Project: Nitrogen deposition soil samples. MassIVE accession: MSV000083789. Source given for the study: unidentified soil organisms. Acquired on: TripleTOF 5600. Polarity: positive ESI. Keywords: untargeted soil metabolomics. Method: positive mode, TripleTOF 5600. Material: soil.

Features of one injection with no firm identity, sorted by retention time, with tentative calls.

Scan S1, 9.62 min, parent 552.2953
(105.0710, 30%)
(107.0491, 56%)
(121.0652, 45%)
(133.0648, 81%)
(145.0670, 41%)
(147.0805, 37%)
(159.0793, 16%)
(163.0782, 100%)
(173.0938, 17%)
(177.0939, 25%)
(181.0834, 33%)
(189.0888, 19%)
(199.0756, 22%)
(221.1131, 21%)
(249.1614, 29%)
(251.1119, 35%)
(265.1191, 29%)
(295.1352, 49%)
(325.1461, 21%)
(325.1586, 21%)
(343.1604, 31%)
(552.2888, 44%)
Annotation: Tentative composition C32H42NO7+.
Peaks: 105.0710 C8H9+; 107.0491 C7H7O+; 121.0652 C8H9O+; 133.0648 C9H9O+; 147.0805 C10H11O+; 159.0793 C11H11O+; 199.0756 C13H11O2+; 251.1119 C10H19O7+; 295.1352 C19H19O3+; 325.1461 C20H21O4+

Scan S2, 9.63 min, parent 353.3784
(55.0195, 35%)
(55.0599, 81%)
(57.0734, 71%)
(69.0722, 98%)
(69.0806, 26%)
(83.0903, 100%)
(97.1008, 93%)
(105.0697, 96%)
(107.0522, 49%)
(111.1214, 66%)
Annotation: Tentative composition C24H49O+. Another ion of the same compound would help confirm this.

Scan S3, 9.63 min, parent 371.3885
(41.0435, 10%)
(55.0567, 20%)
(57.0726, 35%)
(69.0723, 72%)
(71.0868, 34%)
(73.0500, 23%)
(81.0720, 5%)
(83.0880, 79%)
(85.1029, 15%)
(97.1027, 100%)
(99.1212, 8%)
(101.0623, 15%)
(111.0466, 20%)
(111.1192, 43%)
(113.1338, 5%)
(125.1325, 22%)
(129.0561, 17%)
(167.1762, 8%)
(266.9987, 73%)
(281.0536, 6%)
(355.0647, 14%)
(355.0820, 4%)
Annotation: Composition C24H51O2+; not identified further. This scan alone may not settle the call. Some main peaks are unassigned, so the spectrum may be mixed.

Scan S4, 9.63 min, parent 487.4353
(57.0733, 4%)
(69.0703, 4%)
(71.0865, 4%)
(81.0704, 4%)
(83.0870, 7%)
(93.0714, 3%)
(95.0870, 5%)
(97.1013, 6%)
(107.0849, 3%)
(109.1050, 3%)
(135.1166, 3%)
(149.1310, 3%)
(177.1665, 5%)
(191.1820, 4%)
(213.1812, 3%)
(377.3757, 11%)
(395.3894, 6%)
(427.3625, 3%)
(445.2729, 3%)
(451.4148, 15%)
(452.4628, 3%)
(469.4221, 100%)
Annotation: Likely the lipid MG 26:0;O (C29H58O5, [M+H]+).
Peaks: 71.0865 C5H11+; 81.0704 C6H9+; 83.0870 C6H11+; 95.0870 C7H11+; 97.1013 C7H13+; 377.3757 C26H49O+ loss of C3H10O4; 395.3894 C26H51O2+ loss of C3H8O3; 451.4148 C29H55O3+ loss of 2 H2O; 469.4221 C29H57O4+ loss of H2O

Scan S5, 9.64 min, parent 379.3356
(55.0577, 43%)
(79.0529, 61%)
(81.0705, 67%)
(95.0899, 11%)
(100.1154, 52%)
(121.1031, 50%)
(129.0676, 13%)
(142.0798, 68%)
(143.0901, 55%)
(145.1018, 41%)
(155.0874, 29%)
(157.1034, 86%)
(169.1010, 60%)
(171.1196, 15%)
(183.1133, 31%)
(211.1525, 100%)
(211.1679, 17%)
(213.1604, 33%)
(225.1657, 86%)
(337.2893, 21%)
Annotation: Tentative composition C28H43+. Another ion of the same compound would help confirm this.

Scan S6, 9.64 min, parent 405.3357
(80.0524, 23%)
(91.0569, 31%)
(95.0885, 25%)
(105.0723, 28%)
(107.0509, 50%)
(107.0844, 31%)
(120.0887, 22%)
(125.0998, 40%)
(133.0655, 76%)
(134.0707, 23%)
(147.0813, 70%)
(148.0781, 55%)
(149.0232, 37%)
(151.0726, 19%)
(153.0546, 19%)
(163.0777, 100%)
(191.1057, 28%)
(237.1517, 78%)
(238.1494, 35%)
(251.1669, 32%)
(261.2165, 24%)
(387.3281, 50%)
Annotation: Losses from the precursor: H2O to 387.3281.

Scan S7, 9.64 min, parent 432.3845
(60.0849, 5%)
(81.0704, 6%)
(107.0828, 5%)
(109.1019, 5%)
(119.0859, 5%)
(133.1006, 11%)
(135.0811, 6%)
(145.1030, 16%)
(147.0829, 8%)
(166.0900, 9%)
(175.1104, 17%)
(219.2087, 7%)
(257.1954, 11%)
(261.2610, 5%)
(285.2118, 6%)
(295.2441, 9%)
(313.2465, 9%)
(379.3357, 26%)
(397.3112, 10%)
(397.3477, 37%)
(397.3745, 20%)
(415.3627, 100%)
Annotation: Composition C28H50NO2+; not identified further. Another ion of the same compound would help confirm this.
Peaks: 81.0704 C6H9+; 109.1019 C8H13+; 119.0859 C9H11+; 133.1006 C10H13+; 135.0811 C9H11O+; 145.1030 C11H13+; 175.1104 C12H15O+; 379.3357 C28H43+ loss of 2 H2O + NH3; 397.3477 C28H45O+ loss of H2O + NH3

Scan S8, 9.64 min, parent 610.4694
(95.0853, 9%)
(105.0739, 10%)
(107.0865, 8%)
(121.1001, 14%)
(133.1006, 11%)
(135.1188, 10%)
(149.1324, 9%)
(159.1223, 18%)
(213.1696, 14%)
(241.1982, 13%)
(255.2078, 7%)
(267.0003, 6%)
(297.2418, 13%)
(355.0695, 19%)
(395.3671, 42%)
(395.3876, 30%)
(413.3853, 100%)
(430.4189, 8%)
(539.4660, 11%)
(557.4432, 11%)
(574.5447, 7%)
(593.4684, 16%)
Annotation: Tentative composition C35H64NO7+.
Peaks: 95.0853 C7H11+; 107.0865 C8H11+; 121.1001 C9H13+; 133.1006 C10H13+; 149.1324 C11H17+; 297.2418 C18H33O3+; 395.3876 C26H51O2+; 539.4660 C33H63O5+ loss of C2HNO2; 557.4432 C32H61O7+ loss of C3H3N

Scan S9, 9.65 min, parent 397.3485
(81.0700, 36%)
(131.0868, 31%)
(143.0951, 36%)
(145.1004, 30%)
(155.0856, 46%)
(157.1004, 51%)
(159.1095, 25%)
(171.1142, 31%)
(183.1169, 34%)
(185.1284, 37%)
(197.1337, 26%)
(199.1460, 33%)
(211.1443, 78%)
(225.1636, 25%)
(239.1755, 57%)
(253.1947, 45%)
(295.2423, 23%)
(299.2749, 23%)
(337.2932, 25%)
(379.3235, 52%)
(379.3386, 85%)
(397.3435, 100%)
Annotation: Composition C28H45O+; not identified further.

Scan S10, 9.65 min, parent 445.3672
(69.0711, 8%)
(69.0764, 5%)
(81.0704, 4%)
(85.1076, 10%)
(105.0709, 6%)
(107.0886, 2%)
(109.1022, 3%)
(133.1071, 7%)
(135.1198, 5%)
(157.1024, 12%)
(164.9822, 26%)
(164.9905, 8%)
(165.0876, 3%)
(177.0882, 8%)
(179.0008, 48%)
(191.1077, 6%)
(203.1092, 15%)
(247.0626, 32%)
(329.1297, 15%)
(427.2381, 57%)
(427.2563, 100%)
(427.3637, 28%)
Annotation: Tentative composition C29H49O3+. This scan alone may not settle the call. Some main peaks are unassigned, so the spectrum may be mixed.

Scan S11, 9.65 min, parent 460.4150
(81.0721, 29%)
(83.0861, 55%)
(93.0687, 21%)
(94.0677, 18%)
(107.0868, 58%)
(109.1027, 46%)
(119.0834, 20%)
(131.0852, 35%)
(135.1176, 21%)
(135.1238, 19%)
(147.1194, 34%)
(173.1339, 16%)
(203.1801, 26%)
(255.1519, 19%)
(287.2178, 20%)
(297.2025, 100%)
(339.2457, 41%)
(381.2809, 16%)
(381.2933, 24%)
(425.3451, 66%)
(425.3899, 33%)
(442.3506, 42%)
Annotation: Tentative composition C30H54NO2+. This scan alone may not settle the call. Some main peaks are unassigned, so the spectrum may be mixed.

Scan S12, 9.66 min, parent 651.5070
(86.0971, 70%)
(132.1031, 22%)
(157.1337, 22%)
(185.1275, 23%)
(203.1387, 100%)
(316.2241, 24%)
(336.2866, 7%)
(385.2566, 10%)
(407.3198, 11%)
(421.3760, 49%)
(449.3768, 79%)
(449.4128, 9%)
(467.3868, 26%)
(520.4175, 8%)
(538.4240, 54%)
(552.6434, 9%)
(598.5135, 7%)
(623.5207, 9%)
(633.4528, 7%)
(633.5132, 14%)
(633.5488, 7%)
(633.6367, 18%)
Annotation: Ion C36H67N4O6+, likely [M+H]+ of C36H66N4O6; structure open. Class: Carboxylic acids and derivatives.
Peaks: 86.0971 C5H12N+; 132.1031 C6H14NO2+; 157.1337 C8H17N2O+; 185.1275 C9H17N2O2+; 203.1387 C9H19N2O3+; 316.2241 C15H30N3O4+; 336.2866 C16H38N3O4+; 385.2566 C21H37O6+; 449.3768 C27H49N2O3+; 467.3868 C27H51N2O4+ loss of C9H16N2O2; 520.4175 C35H54NO2+ loss of CH13N3O4

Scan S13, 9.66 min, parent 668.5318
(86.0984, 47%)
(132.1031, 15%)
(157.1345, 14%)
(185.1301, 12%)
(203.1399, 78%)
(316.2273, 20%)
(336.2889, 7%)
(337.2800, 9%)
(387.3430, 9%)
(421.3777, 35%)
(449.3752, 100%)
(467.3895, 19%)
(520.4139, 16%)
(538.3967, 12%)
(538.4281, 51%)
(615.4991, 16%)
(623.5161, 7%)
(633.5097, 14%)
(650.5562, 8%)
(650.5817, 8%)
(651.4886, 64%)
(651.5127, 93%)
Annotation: Ion C36H70N5O6+, likely [M+NH4]+ of C36H66N4O6; structure open. Class: Peptidomimetics.
Peaks: 132.1031 C6H14NO2+; 157.1345 C8H17N2O+; 185.1301 C9H17N2O2+; 203.1399 C9H19N2O3+; 316.2273 C20H30NO2+; 337.2800 C15H37N4O4+; 449.3752 C27H49N2O3+; 467.3895 C27H51N2O4+; 538.3967 C28H52N5O5+ loss of C8H18O; 623.5161 C35H67N4O5+ loss of CH3NO; 651.5127 C36H67N4O6+ loss of NH3

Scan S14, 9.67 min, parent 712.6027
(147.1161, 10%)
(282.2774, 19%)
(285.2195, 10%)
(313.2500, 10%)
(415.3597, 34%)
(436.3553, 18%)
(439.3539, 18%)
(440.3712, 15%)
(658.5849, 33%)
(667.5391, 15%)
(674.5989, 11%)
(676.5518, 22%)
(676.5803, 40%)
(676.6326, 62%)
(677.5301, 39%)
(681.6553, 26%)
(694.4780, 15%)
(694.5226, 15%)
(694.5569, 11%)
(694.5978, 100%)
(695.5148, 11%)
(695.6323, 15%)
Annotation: Losses from the precursor: 2 H2O to 676.5803.

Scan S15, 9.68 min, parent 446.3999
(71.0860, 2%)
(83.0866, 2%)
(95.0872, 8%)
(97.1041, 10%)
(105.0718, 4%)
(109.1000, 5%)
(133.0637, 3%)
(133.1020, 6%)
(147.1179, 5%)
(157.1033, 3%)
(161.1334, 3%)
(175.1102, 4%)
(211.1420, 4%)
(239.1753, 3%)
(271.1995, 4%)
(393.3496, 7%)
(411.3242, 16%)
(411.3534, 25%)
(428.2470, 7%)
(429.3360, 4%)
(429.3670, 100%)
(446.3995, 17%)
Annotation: Tentative composition C29H52NO2+. This scan alone may not settle the call.

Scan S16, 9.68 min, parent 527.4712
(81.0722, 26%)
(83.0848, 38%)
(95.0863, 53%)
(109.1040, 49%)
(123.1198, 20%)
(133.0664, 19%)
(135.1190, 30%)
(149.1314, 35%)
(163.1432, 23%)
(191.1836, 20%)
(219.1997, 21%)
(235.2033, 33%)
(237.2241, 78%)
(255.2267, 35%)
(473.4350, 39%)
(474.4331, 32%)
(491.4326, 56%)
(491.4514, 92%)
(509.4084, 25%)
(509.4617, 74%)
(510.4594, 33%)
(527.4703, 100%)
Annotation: Tentative composition C32H63O5+. This scan alone may not settle the call.
Peaks: 83.0848 C6H11+; 95.0863 C7H11+; 133.0664 C9H9O+; 149.1314 C11H17+; 237.2241 C16H29O+; 473.4350 C32H57O2+ loss of 3 H2O; 491.4514 C32H59O3+ loss of 2 H2O; 509.4617 C32H61O4+ loss of H2O; 527.4703 C32H63O5+ (precursor)

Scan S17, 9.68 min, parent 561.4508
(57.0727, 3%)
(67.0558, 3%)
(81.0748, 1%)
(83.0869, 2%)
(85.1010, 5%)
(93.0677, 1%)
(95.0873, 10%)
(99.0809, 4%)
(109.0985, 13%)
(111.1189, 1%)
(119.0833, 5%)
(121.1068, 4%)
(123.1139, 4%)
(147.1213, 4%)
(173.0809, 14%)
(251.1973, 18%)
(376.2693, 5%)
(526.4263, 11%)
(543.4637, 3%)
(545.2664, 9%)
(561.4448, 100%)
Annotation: Small ions: 95.0873 C7H11+, 85.1010 C6H13+, 83.0869 C6H11+, 67.0558 C5H7+.

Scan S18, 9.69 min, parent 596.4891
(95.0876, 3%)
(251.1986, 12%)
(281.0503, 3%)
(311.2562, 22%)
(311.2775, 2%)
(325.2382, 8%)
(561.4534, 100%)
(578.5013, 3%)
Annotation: Tentative composition C35H66NO6+.
Peaks: 251.1986 C16H27O2+; 311.2562 C19H35O3+; 325.2382 C19H33O4+; 561.4534 C35H61O5+ loss of H2O + NH3

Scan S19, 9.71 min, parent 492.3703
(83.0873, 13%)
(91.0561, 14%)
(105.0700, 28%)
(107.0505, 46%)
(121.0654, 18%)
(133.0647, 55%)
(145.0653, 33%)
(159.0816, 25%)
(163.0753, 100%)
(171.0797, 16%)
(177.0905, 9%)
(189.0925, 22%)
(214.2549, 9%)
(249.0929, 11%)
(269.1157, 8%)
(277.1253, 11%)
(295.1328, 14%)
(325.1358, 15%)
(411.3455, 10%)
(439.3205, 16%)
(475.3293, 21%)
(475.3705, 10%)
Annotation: Tentative composition C29H50NO5+.
Peaks: 83.0873 C6H11+; 105.0700 C8H9+; 107.0505 C7H7O+; 121.0654 C8H9O+; 133.0647 C9H9O+; 145.0653 C10H9O+; 159.0816 C11H11O+; 163.0753 C10H11O2+; 171.0797 C12H11O+; 177.0905 C11H13O2+; 189.0925 C12H13O2+; 214.2549 C14H32N+; 269.1157 C17H17O3+; 411.3455 C25H47O4+ loss of C4H3NO; 439.3205 C29H43O3+ loss of 2 H2O + NH3

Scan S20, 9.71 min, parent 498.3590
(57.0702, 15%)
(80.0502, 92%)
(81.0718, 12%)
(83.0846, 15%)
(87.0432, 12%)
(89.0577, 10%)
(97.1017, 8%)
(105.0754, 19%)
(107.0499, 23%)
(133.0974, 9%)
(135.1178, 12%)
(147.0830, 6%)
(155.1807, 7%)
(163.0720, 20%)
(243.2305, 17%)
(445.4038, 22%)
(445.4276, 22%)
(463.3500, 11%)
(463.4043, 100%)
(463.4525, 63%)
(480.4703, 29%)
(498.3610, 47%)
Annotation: Small ions: 155.1807 C11H23+, 135.1178 C10H15+, 97.1017 C7H13+, 87.0432 C4H7O2+, 83.0846 C6H11+, 80.0502 C5H6N+, 57.0702 C4H9+.

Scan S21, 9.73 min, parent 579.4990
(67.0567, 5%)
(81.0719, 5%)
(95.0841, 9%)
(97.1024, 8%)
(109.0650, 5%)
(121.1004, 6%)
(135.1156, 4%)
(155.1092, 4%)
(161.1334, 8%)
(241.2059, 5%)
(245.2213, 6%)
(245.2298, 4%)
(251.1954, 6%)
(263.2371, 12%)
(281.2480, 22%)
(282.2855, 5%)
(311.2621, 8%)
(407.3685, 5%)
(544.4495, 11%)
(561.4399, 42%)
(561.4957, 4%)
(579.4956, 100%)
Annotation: Tentative composition C36H67O5+. This scan alone may not settle the call.

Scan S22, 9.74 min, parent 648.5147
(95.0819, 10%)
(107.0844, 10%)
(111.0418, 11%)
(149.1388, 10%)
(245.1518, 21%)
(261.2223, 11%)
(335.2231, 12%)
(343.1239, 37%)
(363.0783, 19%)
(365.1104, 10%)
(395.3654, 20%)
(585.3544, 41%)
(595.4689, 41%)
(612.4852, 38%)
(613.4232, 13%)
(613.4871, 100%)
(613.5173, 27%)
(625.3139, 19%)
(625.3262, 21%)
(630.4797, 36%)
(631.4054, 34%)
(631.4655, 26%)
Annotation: Tentative composition C39H70NO6+. This scan alone may not settle the call.
